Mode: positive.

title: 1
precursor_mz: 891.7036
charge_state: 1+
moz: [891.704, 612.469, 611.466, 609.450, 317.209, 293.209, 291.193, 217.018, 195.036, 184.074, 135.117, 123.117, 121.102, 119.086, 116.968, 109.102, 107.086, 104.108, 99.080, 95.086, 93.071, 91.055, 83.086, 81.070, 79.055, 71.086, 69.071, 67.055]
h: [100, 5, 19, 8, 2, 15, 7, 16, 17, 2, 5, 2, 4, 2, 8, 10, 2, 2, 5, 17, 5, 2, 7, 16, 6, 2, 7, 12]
Ion formula probably C55H96NaO7+. It comes off at 16.8 min.
Fragment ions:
67.055 C5H7+
69.071 C5H9+
71.086 C5H11+
79.055 C6H7+
81.070 C6H9+
83.086 C6H11+
91.055 C7H7+
93.071 C7H9+
95.086 C7H11+
99.080 C6H11O+
107.086 C8H11+
109.102 C8H13+
119.086 C9H11+
121.102 C9H13+
123.117 C9H15+
135.117 C10H15+
184.074 C9H12O4+•
291.193 C16H28NaO3+
293.209 C16H30NaO3+
317.209 C18H30NaO3+
609.450 C37H62NaO5+
611.466 C37H64NaO5+
891.704 C55H96NaO7+ precursor

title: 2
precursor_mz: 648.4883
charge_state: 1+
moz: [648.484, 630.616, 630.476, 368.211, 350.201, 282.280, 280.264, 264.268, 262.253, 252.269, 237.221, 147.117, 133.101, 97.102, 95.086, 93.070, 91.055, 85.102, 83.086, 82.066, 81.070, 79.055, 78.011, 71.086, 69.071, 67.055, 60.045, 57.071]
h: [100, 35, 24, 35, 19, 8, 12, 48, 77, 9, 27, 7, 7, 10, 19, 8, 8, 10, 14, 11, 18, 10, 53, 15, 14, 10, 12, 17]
By mass alone: 133.101 C10H13+, 97.102 C7H13+, 95.086 C7H11+, 93.070 C7H9+, 91.055 C7H7+, 85.102 C6H13+, 83.086 C6H11+, 82.066 C5H8N+, 81.070 C6H9+, 79.055 C6H7+, 71.086 C5H11+, 69.071 C5H9+. It comes off at 16.8 min.

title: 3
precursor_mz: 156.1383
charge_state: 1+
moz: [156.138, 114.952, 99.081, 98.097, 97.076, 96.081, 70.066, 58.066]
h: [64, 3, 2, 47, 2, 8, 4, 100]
Tentatively Triacetonamine, CC1(C)CC(=O)CC(C)(C)N1 (C9H17NO, [M+H]+). It comes off at 16.8 min.
Structure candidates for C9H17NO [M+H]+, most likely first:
Triacetonamine, CC1(C)CC(=O)CC(C)(C)N1: 0.66
other: 0.34
Fragment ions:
58.066 C3H8N+ (loss of C6H10O)
70.066 C4H8N+ (loss of C5H10O)
96.081 C6H10N+ (loss of C3H8O)
98.097 C6H12N+ (loss of C3H6O)
156.138 C9H18NO+ precursor

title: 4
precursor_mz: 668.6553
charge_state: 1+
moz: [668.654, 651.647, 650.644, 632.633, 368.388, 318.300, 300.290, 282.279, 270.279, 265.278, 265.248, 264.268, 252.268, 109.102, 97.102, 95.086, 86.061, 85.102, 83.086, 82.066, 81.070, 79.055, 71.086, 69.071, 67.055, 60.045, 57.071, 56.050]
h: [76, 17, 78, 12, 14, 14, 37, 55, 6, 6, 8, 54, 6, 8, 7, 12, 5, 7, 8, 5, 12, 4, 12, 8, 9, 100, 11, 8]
Likely the lipid Cer 42:0;O3 (C42H85NO4, [M+H]+). It comes off at 16.8 min.

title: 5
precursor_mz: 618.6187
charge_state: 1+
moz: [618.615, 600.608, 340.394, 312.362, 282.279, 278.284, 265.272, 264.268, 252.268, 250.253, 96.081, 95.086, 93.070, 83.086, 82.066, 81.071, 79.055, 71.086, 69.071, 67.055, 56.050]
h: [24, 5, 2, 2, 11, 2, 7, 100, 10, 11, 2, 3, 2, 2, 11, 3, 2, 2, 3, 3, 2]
Ion formula C41H80NO2+; adduct and structure open. It comes off at 16.8 min.

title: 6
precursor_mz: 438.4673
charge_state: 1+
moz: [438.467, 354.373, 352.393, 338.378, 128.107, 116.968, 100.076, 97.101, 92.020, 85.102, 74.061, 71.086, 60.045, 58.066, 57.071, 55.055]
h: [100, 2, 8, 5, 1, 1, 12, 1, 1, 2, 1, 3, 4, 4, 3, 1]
Ion C29H60NO+, likely [M+H]+ of C29H59NO; structure open. It comes off at 16.8 min.
Fragment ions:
55.055 C4H7+
57.071 C4H9+
58.066 C3H8N+
60.045 C2H6NO+
71.086 C5H11+
74.061 C3H8NO+
85.102 C6H13+
97.101 C7H13+
100.076 C5H10NO+
128.107 C7H14NO+
338.378 C23H48N+ (loss of C6H12O)
438.467 C29H60NO+ precursor

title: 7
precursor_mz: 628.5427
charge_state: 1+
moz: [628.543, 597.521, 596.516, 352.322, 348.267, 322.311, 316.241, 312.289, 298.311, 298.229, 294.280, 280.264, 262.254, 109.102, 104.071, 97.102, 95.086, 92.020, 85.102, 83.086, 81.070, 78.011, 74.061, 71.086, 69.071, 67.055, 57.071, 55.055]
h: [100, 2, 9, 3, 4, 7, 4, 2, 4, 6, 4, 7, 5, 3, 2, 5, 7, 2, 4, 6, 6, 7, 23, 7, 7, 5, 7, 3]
By mass alone: 109.102 C8H13+, 104.071 C4H10NO2+, 97.102 C7H13+, 95.086 C7H11+, 85.102 C6H13+, 83.086 C6H11+, 81.070 C6H9+, 74.061 C3H8NO+, 71.086 C5H11+, 69.071 C5H9+, 67.055 C5H7+. It comes off at 16.9 min.

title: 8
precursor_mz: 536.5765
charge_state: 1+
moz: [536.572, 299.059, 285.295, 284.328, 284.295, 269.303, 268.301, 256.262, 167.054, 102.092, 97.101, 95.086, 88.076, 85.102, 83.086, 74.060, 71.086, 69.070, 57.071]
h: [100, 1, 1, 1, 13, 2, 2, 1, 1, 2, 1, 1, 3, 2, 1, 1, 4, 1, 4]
By mass alone: 102.092 C5H12NO+, 97.101 C7H13+, 95.086 C7H11+, 88.076 C4H10NO+, 85.102 C6H13+, 83.086 C6H11+, 74.060 C3H8NO+, 71.086 C5H11+, 69.070 C5H9+. It comes off at 16.9 min.

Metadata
Organism or sample type: Homo sapiens
MS platform: Q-Exactive MS
Study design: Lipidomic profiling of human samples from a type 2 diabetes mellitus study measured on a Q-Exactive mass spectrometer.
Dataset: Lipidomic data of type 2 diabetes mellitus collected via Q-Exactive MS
Keywords: metabolomics
